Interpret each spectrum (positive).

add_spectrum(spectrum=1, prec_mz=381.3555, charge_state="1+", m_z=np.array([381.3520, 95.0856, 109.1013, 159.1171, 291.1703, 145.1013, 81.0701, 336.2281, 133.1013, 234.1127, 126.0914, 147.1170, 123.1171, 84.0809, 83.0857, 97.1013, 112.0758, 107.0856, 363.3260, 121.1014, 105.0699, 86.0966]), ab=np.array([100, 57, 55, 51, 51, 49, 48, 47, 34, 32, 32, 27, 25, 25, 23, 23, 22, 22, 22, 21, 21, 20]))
Fragments with one fitting formula: 159.1171 C12H15+, 147.1170 C11H15+, 145.1013 C11H13+, 133.1013 C10H13+, 126.0914 C7H12NO+, 123.1171 C9H15+, 121.1014 C9H13+, 112.0758 C6H10NO+, 109.1013 C8H13+, 107.0856 C8H11+, 105.0699 C8H9+, 97.1013 C7H13+, 95.0856 C7H11+, 86.0966 C5H12N+, 84.0809 C5H10N+, 83.0857 C6H11+, 81.0701 C6H9+. Possible markers: 86.0966 (leucine or isoleucine immonium), 84.0809 (lysine or pipecolate immonium). Eluted at 13.8 min.

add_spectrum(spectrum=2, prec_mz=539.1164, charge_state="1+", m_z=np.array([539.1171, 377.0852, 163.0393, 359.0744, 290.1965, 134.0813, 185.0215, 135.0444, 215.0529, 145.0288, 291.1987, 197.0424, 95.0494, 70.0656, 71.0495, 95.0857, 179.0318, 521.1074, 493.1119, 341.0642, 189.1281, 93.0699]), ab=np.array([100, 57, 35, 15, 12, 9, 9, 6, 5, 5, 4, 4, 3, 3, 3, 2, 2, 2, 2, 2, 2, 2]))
Likely Isochlorogenic acid A, O=C(C=Cc1ccc(O)c(O)c1)OC1CC(O)(C(=O)O)CC(OC(=O)C=Cc2ccc(O)c(O)c2)C1O or a close isomer (C25H24O12, [M+Na]+). Likely class: Organooxygen compounds. Eluted at 9.9 min.
Chance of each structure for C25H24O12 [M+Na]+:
  Isochlorogenic acid A, O=C(C=Cc1ccc(O)c(O)c1)OC1CC(O)(C(=O)O)CC(OC(=O)C=Cc2ccc(O)c(O)c2)C1O 0.29
  3,4-di-O-caffeoylquinic acid, O=C(C=Cc1ccc(O)c(O)c1)OC1CC(O)(C(=O)O)CC(O)C1OC(=O)C=Cc1ccc(O)c(O)c1 0.10
  Cynarin, O=C(C=Cc1ccc(O)c(O)c1)OC1CC(OC(=O)C=Cc2ccc(O)c(O)c2)(C(=O)O)CC(O)C1O 0.08
  1,4-Dicaffeoylquinic acid, O=C(C=Cc1ccc(O)c(O)c1)OC1C(O)CC(OC(=O)C=Cc2ccc(O)c(O)c2)(C(=O)O)CC1O 0.04
  none of these 0.49
Assigned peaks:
  539.1171 C25H24NaO12+ (precursor)
  377.0852 C16H18NaO9+
  359.0744 C16H16NaO8+
  215.0529 C7H12NaO6+
  197.0424 C7H10NaO5+
  185.0215 C9H6NaO3+
  179.0318 C7H8NaO4+
  163.0393 C9H7O3+
  145.0288 C9H5O2+
  135.0444 C8H7O2+
  95.0857 C7H11+
  95.0494 C6H7O+
  71.0495 C4H7O+

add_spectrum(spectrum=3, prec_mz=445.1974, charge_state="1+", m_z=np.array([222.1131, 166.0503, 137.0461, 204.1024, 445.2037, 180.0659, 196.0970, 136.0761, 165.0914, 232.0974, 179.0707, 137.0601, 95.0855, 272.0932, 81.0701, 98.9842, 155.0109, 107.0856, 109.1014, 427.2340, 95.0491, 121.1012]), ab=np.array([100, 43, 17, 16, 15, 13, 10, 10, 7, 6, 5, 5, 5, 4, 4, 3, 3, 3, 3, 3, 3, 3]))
Fragments with one fitting formula: 137.0461 C5H5N4O+, 136.0761 C8H10NO+. Eluted at 9.7 min.

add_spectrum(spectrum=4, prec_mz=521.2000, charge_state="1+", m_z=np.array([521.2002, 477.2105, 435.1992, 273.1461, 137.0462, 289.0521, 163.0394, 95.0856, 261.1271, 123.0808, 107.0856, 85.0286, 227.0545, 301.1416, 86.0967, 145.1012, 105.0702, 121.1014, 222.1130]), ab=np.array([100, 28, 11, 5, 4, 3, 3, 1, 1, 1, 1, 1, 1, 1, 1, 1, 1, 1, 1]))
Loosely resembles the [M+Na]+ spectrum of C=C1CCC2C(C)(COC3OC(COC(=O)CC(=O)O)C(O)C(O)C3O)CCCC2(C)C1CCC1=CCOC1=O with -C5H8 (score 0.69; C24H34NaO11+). Ranked ion formulas (unconfirmed): C22H29N6O9+, score 0.13. Mass differences fit CO2 to 477.2105, C3H2O3 to 435.1992. Fragments with one fitting formula: 137.0462 C5H5N4O+. Eluted at 9.8 min.

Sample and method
Source: Solanum lycopersicum
MS platform: Q Exactive
Run details: extract: methanol-water (1:1); material: Locular Tissue; method: Scherzo column, positive ESI, Q Exactive
Title: Tomato Endophyte Positive Mode
